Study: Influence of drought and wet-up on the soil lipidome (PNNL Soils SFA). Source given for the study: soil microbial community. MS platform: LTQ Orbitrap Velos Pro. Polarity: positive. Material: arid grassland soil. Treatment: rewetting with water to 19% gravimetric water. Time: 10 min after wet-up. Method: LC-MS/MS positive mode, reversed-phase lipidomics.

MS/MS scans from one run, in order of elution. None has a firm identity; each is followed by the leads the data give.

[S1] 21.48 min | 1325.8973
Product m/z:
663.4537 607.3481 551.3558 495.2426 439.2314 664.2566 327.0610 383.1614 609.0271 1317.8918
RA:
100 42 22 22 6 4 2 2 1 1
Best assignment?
Tentative composition C84H127O8P2+. This ion alone may not settle the call. Some main peaks are unassigned, so the spectrum may be mixed.

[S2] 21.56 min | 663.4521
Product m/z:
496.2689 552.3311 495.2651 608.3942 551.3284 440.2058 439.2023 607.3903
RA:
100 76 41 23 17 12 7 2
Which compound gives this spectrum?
Composition C42H64O4P+; not identified further.

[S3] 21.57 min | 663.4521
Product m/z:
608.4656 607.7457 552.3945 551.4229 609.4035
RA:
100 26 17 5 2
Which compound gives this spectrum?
Composition C42H64O4P+; not identified further. This scan alone may not settle the call. Some main peaks are unassigned, so the spectrum may be mixed.

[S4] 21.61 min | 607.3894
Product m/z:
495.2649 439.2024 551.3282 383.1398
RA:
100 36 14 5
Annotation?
Ion C38H56O4P+, likely [M+H]+ of C38H55O4P; structure open. Estimated probability 0.88.
Assigned peaks: m/z 383.1398 C22H24O4P+; m/z 439.2024 C26H32O4P+; m/z 495.2649 C30H40O4P+; m/z 551.3282 C34H48O4P+ loss of C4H8
Structure candidates for C38H55O4P [M+H]+, most likely first: CC(C)(C)c1ccc(OP(=O)(Oc2ccc(C(C)(C)C)cc2C(C)(C)C)Oc2ccc(C(C)(C)C)cc2C(C)(C)C)cc1 (in silico), p=0.16; (2-tert-butylphenyl) bis(2,4-ditert-butylphenyl) phosphate, CC(C)(C)c1ccc(OP(=O)(Oc2ccccc2C(C)(C)C)Oc2ccc(C(C)(C)C)cc2C(C)(C)C)c(C(C)(C)C)c1, p=0.04; not listed, p=0.80

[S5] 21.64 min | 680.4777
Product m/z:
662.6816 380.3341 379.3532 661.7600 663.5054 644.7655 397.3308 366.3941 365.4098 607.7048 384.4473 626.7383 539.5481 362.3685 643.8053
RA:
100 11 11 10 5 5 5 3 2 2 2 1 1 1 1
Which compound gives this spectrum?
Tentative composition C42H67NO4P+. This ion alone may not settle the call. Some main peaks are unassigned, so the spectrum may be mixed.

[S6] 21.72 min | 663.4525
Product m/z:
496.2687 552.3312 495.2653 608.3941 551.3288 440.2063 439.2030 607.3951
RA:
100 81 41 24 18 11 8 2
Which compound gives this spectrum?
Composition C42H64O4P+; not identified further.

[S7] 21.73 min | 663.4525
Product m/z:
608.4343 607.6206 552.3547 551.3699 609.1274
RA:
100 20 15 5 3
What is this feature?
[M+H]+ of C42H63O4P, probably Tris(2,4-di-tert-butylphenyl)phosphate, CC(C)(C)c1ccc(OP(=O)(Oc2ccc(C(C)(C)C)cc2C(C)(C)C)Oc2ccc(C(C)(C)C)cc2C(C)(C)C)c(C(C)(C)C)c1. This scan alone may not settle the call. Estimated probability 0.77.
Assigned peaks: m/z 608.4343 C39H61O3P+•
Structure candidates for C42H63O4P [M+H]+, most likely first: Tris(2,4-di-tert-butylphenyl)phosphate, CC(C)(C)c1ccc(OP(=O)(Oc2ccc(C(C)(C)C)cc2C(C)(C)C)Oc2ccc(C(C)(C)C)cc2C(C)(C)C)c(C(C)(C)C)c1, p=0.77; not listed, p=0.23

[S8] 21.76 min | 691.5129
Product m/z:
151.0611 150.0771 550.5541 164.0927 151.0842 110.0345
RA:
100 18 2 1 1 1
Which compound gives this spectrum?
Low-mass fragments fit 151.0611 C6H7N4O+, 150.0771 C6H8N5+.

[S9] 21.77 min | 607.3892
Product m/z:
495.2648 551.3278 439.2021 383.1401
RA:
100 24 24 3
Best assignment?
Ion C38H56O4P+, likely [M+H]+ of C38H55O4P; structure open. Likely class: Organic phosphoric acids and derivatives. Estimated probability 0.88.
Assigned peaks: m/z 439.2021 C26H32O4P+; m/z 495.2648 C30H40O4P+; m/z 551.3278 C34H48O4P+ loss of C4H8
Structure candidates for C38H55O4P [M+H]+, most likely first: CC(C)(C)c1ccc(OP(=O)(Oc2ccc(C(C)(C)C)cc2C(C)(C)C)Oc2ccc(C(C)(C)C)cc2C(C)(C)C)cc1 (in silico), p=0.16; (2-tert-butylphenyl) bis(2,4-ditert-butylphenyl) phosphate, CC(C)(C)c1ccc(OP(=O)(Oc2ccccc2C(C)(C)C)Oc2ccc(C(C)(C)C)cc2C(C)(C)C)c(C(C)(C)C)c1, p=0.04; not listed, p=0.80

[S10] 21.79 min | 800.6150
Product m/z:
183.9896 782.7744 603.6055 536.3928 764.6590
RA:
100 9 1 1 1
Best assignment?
Tentative composition C45H87NO8P+. This scan alone may not settle the call. Some main peaks are unassigned, so the spectrum may be mixed.

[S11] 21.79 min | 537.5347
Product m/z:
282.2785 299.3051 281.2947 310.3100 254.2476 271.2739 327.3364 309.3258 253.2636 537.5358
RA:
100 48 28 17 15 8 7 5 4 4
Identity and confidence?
Tentatively N-[2-(hexadecanoylamino)ethyl]hexadecanamide, CCCCCCCCCCCCCCCC(=O)NCCNC(=O)CCCCCCCCCCCCCCC or a related isomer (C34H68N2O2, [M+H]+). Likely class: Fatty Acyls. Estimated probability 0.57.
Assigned peaks: m/z 253.2636 C16H33N2+; m/z 254.2476 C16H32NO+; m/z 271.2739 C16H35N2O+; m/z 281.2947 C18H37N2+; m/z 282.2785 C18H36NO+; m/z 299.3051 C18H39N2O+; m/z 309.3258 C20H41N2+; m/z 310.3100 C20H40NO+; m/z 327.3364 C20H43N2O+; m/z 537.5358 C34H69N2O2+ (precursor)
Structure candidates for C34H68N2O2 [M+H]+, most likely first: N-[2-(hexadecanoylamino)ethyl]hexadecanamide, CCCCCCCCCCCCCCCC(=O)NCCNC(=O)CCCCCCCCCCCCCCC, p=0.57; CCCCCCCCCCCCCCCCCC(=O)NCCNC(=O)CCCCCCCCCCCCC (in silico), p=0.04; not listed, p=0.39

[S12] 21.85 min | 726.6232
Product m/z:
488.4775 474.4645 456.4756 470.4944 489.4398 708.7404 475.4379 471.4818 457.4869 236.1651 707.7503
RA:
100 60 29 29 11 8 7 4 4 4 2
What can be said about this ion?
Composition C43H84NO7+; not identified further. Likely class: Glycerolipids. This scan alone may not settle the call. Estimated probability 0.98.
Assigned peaks: m/z 456.4756 C29H62NO2+; m/z 470.4944 C30H64NO2+; m/z 474.4645 C32H60NO+

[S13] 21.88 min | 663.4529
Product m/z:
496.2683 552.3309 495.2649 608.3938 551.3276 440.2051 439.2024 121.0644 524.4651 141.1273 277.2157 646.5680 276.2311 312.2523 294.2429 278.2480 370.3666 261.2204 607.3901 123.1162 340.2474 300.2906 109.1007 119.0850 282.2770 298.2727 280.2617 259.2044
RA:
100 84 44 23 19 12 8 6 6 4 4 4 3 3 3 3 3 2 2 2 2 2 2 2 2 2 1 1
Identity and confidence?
Composition C42H64O4P+; not identified further.

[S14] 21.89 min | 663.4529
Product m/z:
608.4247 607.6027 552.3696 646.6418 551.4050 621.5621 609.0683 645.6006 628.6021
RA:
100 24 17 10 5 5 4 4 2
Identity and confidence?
Composition C42H64O4P+; not identified further. This scan alone may not settle the call.

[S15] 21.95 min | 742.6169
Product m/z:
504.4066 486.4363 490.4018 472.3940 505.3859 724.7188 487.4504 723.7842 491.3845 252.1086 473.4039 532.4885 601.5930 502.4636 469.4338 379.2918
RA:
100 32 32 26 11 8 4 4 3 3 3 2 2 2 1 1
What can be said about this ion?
Composition C43H84NO8+; not identified further. This scan alone may not settle the call.

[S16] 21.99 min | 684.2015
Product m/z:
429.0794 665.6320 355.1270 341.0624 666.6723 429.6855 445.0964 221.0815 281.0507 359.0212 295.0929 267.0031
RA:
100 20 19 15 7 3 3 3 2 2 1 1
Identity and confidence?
Likely siloxane background ion. This scan alone may not settle the call. Estimated probability 0.93.

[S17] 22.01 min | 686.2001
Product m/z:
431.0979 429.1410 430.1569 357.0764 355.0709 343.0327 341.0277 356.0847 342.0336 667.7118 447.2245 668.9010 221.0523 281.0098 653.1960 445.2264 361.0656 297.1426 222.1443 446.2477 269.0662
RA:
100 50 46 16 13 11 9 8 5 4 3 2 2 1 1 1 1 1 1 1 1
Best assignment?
Likely siloxane background ion. This scan alone may not settle the call. Estimated probability 0.93.

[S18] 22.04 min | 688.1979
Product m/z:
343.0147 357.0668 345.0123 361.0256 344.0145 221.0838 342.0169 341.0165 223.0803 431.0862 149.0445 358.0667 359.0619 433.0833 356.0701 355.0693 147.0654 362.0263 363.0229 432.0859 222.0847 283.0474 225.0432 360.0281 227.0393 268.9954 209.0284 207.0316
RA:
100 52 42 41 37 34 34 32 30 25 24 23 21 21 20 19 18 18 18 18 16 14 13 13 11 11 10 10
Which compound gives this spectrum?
Candidate ion formulas, none certain: C29H39NO16P+ (score 0.19, explains 100%).

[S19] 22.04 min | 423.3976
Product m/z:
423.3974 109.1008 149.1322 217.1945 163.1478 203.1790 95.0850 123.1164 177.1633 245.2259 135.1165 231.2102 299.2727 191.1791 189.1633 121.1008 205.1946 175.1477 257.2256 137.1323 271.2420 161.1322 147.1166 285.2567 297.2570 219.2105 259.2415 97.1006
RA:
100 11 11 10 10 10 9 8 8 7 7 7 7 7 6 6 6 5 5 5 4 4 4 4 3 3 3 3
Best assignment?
Tentative composition C31H51+. Estimated probability 0.81.
Assigned peaks: m/z 95.0850 C7H11+; m/z 97.1006 C7H13+; m/z 109.1008 C8H13+; m/z 121.1008 C9H13+; m/z 123.1164 C9H15+; m/z 135.1165 C10H15+; m/z 137.1323 C10H17+; m/z 147.1166 C11H15+; m/z 149.1322 C11H17+; m/z 161.1322 C12H17+; m/z 163.1478 C12H19+; m/z 175.1477 C13H19+; m/z 177.1633 C13H21+; m/z 189.1633 C14H21+; m/z 191.1791 C14H23+; m/z 203.1790 C15H23+; m/z 205.1946 C15H25+; m/z 217.1945 C16H25+; m/z 219.2105 C16H27+; m/z 231.2102 C17H27+; m/z 245.2259 C18H29+; m/z 257.2256 C19H29+; m/z 259.2415 C19H31+; m/z 271.2420 C20H31+; m/z 285.2567 C21H33+; m/z 297.2570 C22H33+; m/z 299.2727 C22H35+; m/z 423.3974 C31H51+ (precursor)
